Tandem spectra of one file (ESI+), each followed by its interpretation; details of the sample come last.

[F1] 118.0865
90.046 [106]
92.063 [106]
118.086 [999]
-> Tentative composition C5H12NO2+. This scan alone may not settle the call. Elutes at 179 s.

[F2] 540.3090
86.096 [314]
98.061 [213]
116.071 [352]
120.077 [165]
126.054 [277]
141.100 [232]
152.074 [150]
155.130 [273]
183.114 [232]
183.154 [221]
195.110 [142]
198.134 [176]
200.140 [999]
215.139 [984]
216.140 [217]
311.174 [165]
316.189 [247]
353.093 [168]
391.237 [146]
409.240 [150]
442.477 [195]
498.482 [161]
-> By mass alone: 116.071 C5H10NO2+, 86.096 C5H12N+. Possible markers: 86.096 (leucine or isoleucine immonium). No formula scored well. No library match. Elutes at 157 s.

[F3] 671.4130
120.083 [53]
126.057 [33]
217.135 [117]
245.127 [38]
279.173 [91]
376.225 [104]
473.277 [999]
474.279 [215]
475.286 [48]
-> Tentatively CC(C)CC(NC(=O)C(Cc1ccccc1)NC(=O)C1CCCN1C(=O)C1CCCN1C(=O)C(NC(=O)C(N)C(C)C)C(C)C)C(=O)O or a related isomer (C35H54N6O7, [M+H]+). Likely class: Polypeptides. Confidence 0.57. Elutes at 169 s.
Fragment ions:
- 217.135 = C13H17N2O+
- 279.173 = C20H23O+
- 473.277 = C25H37N4O5+
Structure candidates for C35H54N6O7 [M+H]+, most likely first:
- CC(C)CC(NC(=O)C(Cc1ccccc1)NC(=O)C1CCCN1C(=O)C1CCCN1C(=O)C(NC(=O)C(N)C(C)C)C(C)C)C(=O)O 0.57
- CCC(C)C(NC(=O)C(Cc1ccccc1)NC(=O)C1CCCN1C(=O)C1CCCN1C(=O)C(NC(=O)C(N)C(C)C)C(C)C)C(=O)O (in silico) 0.05
- not listed 0.38

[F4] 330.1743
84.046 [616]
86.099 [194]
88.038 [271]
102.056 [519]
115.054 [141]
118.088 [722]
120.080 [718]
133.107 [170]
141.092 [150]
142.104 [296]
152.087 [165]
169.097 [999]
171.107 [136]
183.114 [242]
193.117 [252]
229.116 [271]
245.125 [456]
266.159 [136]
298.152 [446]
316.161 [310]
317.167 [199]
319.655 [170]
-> Precursor loses CH2O2 + H2O to 266.159. By mass alone: 115.054 C9H7+. No formula scored well. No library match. Elutes at 156 s.

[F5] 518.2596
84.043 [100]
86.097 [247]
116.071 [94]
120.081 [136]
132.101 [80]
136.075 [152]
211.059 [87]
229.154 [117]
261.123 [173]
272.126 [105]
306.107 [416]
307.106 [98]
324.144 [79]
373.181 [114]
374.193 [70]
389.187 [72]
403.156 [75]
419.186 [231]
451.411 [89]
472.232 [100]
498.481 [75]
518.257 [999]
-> By mass alone: 120.081 C8H10N+, 116.071 C5H10NO2+. Possible markers: 120.081 (phenylalanine immonium). No formula scored well. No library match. Elutes at 155 s.

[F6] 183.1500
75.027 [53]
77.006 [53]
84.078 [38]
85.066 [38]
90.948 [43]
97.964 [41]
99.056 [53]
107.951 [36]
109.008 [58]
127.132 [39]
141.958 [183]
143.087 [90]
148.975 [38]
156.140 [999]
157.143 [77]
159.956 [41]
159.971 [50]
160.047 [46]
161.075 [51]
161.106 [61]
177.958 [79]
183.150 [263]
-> The ion is C10H19N2O+. This scan alone may not settle the call. Elutes at 166 s.

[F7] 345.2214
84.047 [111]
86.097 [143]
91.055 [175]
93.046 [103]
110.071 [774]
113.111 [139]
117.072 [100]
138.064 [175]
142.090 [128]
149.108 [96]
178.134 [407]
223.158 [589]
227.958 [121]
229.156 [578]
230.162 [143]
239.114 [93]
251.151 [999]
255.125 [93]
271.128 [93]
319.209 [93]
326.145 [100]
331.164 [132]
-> By mass alone: 91.055 C7H7+, 86.097 C5H12N+. Possible markers: 91.055 (benzyl or tropylium). No formula scored well. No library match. Elutes at 160 s.

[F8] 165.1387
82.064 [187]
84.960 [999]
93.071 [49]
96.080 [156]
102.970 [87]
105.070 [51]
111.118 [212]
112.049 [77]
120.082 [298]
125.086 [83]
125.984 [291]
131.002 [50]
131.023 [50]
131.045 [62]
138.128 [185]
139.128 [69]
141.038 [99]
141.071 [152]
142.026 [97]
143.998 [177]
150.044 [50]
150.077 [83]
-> The ion is C10H17N2+. This scan alone may not settle the call. Some main peaks are unassigned, so the spectrum may be mixed. Elutes at 198 s.

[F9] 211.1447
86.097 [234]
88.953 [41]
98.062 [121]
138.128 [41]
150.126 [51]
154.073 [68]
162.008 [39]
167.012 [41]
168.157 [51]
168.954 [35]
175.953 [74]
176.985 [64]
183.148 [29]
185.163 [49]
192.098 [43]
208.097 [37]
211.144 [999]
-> Tentative composition C11H19N2O2+. Elutes at 201 s.

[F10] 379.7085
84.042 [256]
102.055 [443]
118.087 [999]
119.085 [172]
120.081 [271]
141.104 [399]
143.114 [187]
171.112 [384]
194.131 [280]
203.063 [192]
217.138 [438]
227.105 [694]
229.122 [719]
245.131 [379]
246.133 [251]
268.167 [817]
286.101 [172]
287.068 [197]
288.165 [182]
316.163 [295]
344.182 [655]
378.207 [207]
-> By mass alone: 120.081 C8H10N+, 119.085 C9H11+, 118.087 C5H12NO2+, 102.055 C4H8NO2+. Possible markers: 120.081 (phenylalanine immonium). No formula scored well. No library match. Elutes at 159 s.

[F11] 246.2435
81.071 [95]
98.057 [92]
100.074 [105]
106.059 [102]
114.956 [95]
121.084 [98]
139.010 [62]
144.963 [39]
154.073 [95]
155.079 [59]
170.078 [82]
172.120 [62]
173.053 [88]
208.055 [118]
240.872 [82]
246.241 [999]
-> Tentative composition C14H32NO2+. This scan alone may not settle the call. Elutes at 180 s.

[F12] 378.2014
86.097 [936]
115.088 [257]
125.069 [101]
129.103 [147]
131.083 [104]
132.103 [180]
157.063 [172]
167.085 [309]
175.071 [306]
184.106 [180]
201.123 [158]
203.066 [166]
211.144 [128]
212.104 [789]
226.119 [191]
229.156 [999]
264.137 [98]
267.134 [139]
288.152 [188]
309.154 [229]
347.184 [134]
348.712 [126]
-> Tentative composition C19H28N3O5+. Another ion of the same compound would help confirm this. Confidence 0.54. Elutes at 152 s.
Fragment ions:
- 86.097 = C5H12N+
- 157.063 = C9H7N3+•
- 167.085 = C13H11+
- 175.071 = C6H11N2O4+
- 184.106 = C8H14N3O2+
- 201.123 = C9H17N2O3+
- 203.066 = C7H11N2O5+
- 211.144 = C11H19N2O2+
- 212.104 = C11H16O4+•
- 229.156 = C14H19N3+•
- 264.137 = C18H18NO+
- 267.134 = C13H19N2O4+
- 309.154 = C16H23NO5+•
- 347.184 = C18H25N3O4+•

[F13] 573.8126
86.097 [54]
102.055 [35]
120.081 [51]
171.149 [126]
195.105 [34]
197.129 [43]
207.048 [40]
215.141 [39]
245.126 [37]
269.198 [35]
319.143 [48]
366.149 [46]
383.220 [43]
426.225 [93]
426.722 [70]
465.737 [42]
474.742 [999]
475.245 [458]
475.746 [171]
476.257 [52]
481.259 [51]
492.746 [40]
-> By mass alone: 120.081 C8H10N+, 86.097 C5H12N+. No formula scored well. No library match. Elutes at 167 s.

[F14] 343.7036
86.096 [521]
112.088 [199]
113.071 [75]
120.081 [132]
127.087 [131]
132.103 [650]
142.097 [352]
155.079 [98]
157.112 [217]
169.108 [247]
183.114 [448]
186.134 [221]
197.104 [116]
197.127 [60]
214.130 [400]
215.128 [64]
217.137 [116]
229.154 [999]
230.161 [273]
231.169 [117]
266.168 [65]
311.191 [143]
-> By mass alone: 132.103 C6H14NO2+, 120.081 C8H10N+, 113.071 C5H9N2O+, 86.096 C5H12N+. Possible markers: 86.096 (leucine or isoleucine immonium). No formula scored well. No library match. Elutes at 153 s.

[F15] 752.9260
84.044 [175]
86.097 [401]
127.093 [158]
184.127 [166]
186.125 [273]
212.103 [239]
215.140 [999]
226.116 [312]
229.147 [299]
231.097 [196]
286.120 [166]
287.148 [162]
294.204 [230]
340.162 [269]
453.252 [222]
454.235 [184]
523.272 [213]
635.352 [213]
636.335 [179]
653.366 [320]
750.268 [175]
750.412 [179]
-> By mass alone: 86.097 C5H12N+, 84.044 C4H6NO+. Possible markers: 86.097 (leucine or isoleucine immonium), 84.044 (glutamate or glutamine fragment). No formula scored well. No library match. Elutes at 161 s.

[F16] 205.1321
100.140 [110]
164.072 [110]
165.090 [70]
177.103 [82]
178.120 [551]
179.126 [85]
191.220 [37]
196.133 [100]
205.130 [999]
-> The ion is C10H18N2NaO+. This scan alone may not settle the call. Elutes at 166 s.

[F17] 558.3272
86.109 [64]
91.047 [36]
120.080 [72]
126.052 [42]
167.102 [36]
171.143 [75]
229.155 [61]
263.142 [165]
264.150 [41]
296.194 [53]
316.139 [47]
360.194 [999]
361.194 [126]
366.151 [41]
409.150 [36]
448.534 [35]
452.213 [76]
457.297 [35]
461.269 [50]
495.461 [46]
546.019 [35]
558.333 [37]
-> Tentative composition C29H44N5O6+. Confidence 0.60. Elutes at 159 s.
Fragment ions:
- 120.080 = C8H10N+
- 229.155 = C11H21N2O3+
- 263.142 = C19H19O+
- 316.139 = C15H18N5O3+
- 360.194 = C21H28O5+•
- 558.333 = precursor

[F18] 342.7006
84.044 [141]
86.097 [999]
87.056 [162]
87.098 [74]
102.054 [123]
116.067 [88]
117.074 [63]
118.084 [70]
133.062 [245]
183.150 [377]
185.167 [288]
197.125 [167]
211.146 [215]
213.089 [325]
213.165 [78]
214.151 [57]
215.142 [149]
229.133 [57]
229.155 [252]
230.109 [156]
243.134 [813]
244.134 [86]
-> By mass alone: 102.054 C4H8NO2+, 87.056 C3H7N2O+, 86.097 C5H12N+, 84.044 C4H6NO+. Possible markers: 86.097 (leucine or isoleucine immonium). No formula scored well. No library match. Elutes at 151 s.

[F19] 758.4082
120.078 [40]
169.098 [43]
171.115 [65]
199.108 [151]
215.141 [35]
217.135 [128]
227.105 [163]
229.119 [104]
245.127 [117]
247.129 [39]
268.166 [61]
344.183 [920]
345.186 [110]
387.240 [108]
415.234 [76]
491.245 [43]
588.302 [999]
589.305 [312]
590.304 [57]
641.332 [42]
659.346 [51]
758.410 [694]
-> Ion C37H56N7O10+, likely [M+H]+ of C37H55N7O10; structure open. Likely class: Carboxylic acids and derivatives. Confidence 0.86. Elutes at 159 s.
Fragment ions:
- 171.115 = C13H15+
- 199.108 = C9H15N2O3+
- 245.127 = C14H17N2O2+
- 268.166 = C13H22N3O3+
- 758.410 = precursor
Structure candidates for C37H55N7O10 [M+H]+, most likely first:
- CC(NC(=O)C(N)C(C)C)C(=O)N1CCCC1C(=O)NC(Cc1ccccc1)C(=O)N1CCCC1C(=O)NC(CCC(=O)O)C(=O)NC(C(=O)O)C(C)C (in silico) 0.22
- not listed 0.78

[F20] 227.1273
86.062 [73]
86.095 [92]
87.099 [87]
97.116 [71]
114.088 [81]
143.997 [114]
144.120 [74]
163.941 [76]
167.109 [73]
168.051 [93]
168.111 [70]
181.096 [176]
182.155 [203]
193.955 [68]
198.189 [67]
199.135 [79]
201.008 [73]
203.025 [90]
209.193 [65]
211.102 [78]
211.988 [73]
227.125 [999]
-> By mass alone: 86.095 C5H12N+. Possible markers: 86.095 (leucine or isoleucine immonium). No formula scored well. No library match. Elutes at 188 s.

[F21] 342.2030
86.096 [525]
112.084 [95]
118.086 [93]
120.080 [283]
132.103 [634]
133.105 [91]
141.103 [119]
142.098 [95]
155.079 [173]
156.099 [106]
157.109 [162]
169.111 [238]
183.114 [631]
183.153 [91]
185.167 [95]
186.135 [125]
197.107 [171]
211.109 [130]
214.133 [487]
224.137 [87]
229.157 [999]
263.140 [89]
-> Ion C16H28N3O5+, likely [M+H]+ of C16H27N3O5; structure open. This scan alone may not settle the call. Confidence 0.77. Elutes at 154 s.
Fragment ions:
- 86.096 = C5H12N+
- 118.086 = C5H12NO2+
- 120.080 = C8H10N+
- 141.103 = C7H13N2O+
- 197.107 = C13H13N2+
- 211.109 = C13H13N3+•
- 214.133 = C13H16N3+
- 224.137 = C11H18N3O2+
- 229.157 = C14H19N3+•
- 263.140 = C14H19N2O3+ (C2H9NO2 lost)

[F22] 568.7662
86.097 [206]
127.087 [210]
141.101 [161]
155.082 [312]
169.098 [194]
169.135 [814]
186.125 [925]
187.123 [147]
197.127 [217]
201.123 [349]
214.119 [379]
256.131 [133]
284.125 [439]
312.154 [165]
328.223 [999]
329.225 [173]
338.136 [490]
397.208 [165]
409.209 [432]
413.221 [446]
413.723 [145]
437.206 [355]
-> By mass alone: 127.087 C6H11N2O+, 86.097 C5H12N+. Possible markers: 86.097 (leucine or isoleucine immonium). No formula scored well. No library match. Elutes at 156 s.

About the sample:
Species named by the depositors: Homo sapiens
Instrument: maXis
Extract: SPE, 100% methanol elution
Method: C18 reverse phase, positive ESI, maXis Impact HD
Medium: brain heart infusion broth
Setting: aerobic
Material: culture supernatant
Strain: Staphylococcus epidermidis NIHLM067
Data set: HMP cultures full set
MassIVE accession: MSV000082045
